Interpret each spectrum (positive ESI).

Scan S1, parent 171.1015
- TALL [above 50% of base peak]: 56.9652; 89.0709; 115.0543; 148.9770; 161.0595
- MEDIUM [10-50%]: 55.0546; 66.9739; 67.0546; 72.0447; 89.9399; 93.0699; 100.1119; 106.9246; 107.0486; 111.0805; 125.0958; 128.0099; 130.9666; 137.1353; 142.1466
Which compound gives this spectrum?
Ion formula C9H15O3+; adduct and structure open. This scan alone may not settle the call. RT = 3.2 min

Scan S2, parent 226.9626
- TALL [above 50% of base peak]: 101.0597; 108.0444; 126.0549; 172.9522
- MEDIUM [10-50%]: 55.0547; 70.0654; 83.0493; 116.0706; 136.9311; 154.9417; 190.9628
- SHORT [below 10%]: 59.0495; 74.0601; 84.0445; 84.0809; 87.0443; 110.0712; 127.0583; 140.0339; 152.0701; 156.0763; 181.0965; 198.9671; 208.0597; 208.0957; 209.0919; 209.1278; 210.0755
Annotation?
Not annotated. RT = 0.4 min

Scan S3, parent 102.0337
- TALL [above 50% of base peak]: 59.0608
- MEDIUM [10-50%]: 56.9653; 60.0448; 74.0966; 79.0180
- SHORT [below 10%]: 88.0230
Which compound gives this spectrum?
Unknown. RT = 8.4 min

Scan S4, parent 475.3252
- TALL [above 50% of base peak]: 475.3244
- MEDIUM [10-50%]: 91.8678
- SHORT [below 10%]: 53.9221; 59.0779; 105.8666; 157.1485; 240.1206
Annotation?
Ion formula C24H44N4NaO4+; adduct and structure open. Another ion of the same compound would help confirm this. RT = 3.1 min

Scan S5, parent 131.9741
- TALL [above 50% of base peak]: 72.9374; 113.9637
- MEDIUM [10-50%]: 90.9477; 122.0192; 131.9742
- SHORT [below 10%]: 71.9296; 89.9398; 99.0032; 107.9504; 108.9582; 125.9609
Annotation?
Reads as inorganic or metal-containing ion. RT = 1.3 min

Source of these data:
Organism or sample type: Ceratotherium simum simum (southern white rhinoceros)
MS platform: Q Exactive
Preparation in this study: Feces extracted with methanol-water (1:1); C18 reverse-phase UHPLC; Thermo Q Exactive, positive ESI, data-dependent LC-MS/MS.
This injection: setting: zoo; latitude and longitude as deposited: 32.88 N, 117.23 W; material: feces; health: healthy; sex: female; extract: methanol-water (1:1); method: C18 reverse phase, positive ESI, Q Exactive
Study: SD Zoo - Rhino fecal samples 2019
Accession: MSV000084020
